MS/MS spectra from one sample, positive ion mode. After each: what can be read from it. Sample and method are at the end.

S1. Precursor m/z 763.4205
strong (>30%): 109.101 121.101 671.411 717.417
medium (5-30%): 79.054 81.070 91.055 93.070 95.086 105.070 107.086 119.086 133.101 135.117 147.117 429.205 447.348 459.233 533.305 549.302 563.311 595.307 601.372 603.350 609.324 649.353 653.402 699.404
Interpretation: Losses from the precursor: CH2O2 to 717.417, CH2O2 + H2O to 699.404. Low-mass fragments fit 147.117 C11H15+, 135.117 C10H15+, 133.101 C10H13+, 121.101 C9H13+, 119.086 C9H11+, 109.101 C8H13+, 107.086 C8H11+, 105.070 C8H9+, 95.086 C7H11+, 93.070 C7H9+, 91.055 C7H7+, 81.070 C6H9+, 79.054 C6H7+. No formula scored well. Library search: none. RT = 843 s

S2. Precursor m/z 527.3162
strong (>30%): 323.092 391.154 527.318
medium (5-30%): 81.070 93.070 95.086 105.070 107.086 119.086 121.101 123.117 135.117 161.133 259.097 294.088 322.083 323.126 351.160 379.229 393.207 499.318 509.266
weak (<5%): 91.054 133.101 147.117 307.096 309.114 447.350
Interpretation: Low-mass fragments fit 161.133 C12H17+, 135.117 C10H15+, 123.117 C9H15+, 121.101 C9H13+, 119.086 C9H11+, 107.086 C8H11+, 105.070 C8H9+, 95.086 C7H11+, 93.070 C7H9+, 81.070 C6H9+. No formula scored well. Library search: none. RT = 848 s

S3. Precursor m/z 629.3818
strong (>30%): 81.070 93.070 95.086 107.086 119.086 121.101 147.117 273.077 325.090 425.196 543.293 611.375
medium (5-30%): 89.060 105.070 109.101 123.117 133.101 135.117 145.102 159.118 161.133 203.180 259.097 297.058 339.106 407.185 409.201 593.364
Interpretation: Best ion formula, uncertain: C40H53O6+. RT = 850 s.
Assigned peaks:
- 81.070 C6H9+
- 93.070 C7H9+
- 95.086 C7H11+
- 105.070 C8H9+
- 107.086 C8H11+
- 109.101 C8H13+
- 119.086 C9H11+
- 121.101 C9H13+
- 123.117 C9H15+
- 133.101 C10H13+
- 135.117 C10H15+
- 145.102 C11H13+
- 147.117 C11H15+
- 161.133 C12H17+
- 203.180 C15H23+
- 259.097 C15H15O4+
- 273.077 C15H13O5+
- 407.185 C25H27O5+
- 409.201 C25H29O5+
- 425.196 C25H29O6+
- 593.364 C40H49O4+ (2 H2O lost)
- 611.375 C40H51O5+ (H2O lost)

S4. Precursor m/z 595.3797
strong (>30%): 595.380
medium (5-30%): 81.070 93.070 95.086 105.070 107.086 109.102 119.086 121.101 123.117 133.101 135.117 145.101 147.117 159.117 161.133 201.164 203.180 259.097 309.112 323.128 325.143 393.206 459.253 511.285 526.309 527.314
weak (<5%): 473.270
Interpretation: Low-mass fragments fit 161.133 C12H17+, 159.117 C12H15+, 147.117 C11H15+, 145.101 C11H13+, 135.117 C10H15+, 133.101 C10H13+, 123.117 C9H15+, 121.101 C9H13+, 119.086 C9H11+, 109.102 C8H13+, 107.086 C8H11+, 105.070 C8H9+, 95.086 C7H11+, 93.070 C7H9+, 81.070 C6H9+. Ranked ion formulas (unconfirmed): C40H51O4+ (score 0.18, explains 100%). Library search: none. RT = 851 s

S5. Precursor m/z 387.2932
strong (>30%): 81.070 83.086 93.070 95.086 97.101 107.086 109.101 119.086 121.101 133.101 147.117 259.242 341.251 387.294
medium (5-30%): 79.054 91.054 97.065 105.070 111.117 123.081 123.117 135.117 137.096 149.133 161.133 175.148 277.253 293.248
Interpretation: Losses from the precursor: C2H6O to 341.251. Low-mass fragments fit 161.133 C12H17+, 149.133 C11H17+, 147.117 C11H15+, 135.117 C10H15+, 133.101 C10H13+, 123.117 C9H15+, 123.081 C8H11O+, 121.101 C9H13+, 119.086 C9H11+, 111.117 C8H15+, 109.101 C8H13+, 107.086 C8H11+, 105.070 C8H9+, 97.101 C7H13+, 97.065 C6H9O+, 95.086 C7H11+, 93.070 C7H9+, 91.054 C7H7+, 83.086 C6H11+, 81.070 C6H9+, 79.054 C6H7+. Often a marker: 91.054 (benzyl or tropylium); isomers are possible. Ranked ion formulas (unconfirmed): C22H43O3S+ (score 0.39, explains 100%). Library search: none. RT = 848 s

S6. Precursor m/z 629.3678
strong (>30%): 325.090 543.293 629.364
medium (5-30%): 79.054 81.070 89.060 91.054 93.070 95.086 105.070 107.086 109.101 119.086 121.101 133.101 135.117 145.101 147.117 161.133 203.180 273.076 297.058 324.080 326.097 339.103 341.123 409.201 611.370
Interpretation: Low-mass fragments fit 161.133 C12H17+, 147.117 C11H15+, 145.101 C11H13+, 135.117 C10H15+, 133.101 C10H13+, 121.101 C9H13+, 119.086 C9H11+, 109.101 C8H13+, 107.086 C8H11+, 105.070 C8H9+, 95.086 C7H11+, 93.070 C7H9+, 91.054 C7H7+, 89.060 C4H9O2+, 81.070 C6H9+, 79.054 C6H7+. Ranked ion formulas (unconfirmed): C29H58O12P+ (score 0.25, explains 96%); C34H54NaO9+ (score 0.09, explains 96%). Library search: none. RT = 844 s

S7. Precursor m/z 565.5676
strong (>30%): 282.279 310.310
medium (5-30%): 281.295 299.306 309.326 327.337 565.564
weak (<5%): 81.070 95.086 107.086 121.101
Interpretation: Likely N-[2-(hexadecanoylamino)ethyl]octadecanamide, CCCCCCCCCCCCCCCCCC(=O)NCCNC(=O)CCCCCCCCCCCCCCC or a close isomer (C36H72N2O2, [M+H]+). Likely class: Fatty Acyls. RT = 844 s.
Possible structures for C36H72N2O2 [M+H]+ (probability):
- N-[2-(hexadecanoylamino)ethyl]octadecanamide, CCCCCCCCCCCCCCCCCC(=O)NCCNC(=O)CCCCCCCCCCCCCCC: 0.73
- not listed: 0.27
Assigned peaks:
- 281.295 C18H37N2+
- 282.279 C18H36NO+
- 299.306 C18H39N2O+
- 309.326 C20H41N2+
- 310.310 C20H40NO+
- 327.337 C20H43N2O+
- 565.564 C36H73N2O2+ precursor

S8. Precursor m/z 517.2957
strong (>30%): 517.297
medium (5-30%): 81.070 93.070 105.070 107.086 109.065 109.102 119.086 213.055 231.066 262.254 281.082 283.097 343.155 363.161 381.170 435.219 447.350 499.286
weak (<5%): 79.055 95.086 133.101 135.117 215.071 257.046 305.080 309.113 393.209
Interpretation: Best ion formula, uncertain: C33H41O5+. RT = 845 s.
Assigned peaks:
- 79.055 C6H7+
- 81.070 C6H9+
- 93.070 C7H9+
- 95.086 C7H11+
- 105.070 C8H9+
- 107.086 C8H11+
- 109.065 C7H9O+
- 109.102 C8H13+
- 119.086 C9H11+
- 133.101 C10H13+
- 135.117 C10H15+
- 213.055 C13H9O3+
- 215.071 C13H11O3+
- 231.066 C13H11O4+
- 257.046 C14H9O5+
- 281.082 C17H13O4+
- 283.097 C17H15O4+
- 305.080 C19H13O4+
- 309.113 C19H17O4+
- 343.155 C20H23O5+
- 363.161 C23H23O4+
- 381.170 C23H25O5+
- 435.219 C27H31O5+ (C6H10 lost)
- 499.286 C33H39O4+ (H2O lost)
- 517.297 C33H41O5+ precursor

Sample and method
Species: Solanum lycopersicum
Mass spectrometer: Q Exactive
Method: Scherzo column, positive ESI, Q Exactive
Extract: moist swab (50% ethanol)
Material: Surface
Project: Tomato Endophyte Positive Mode
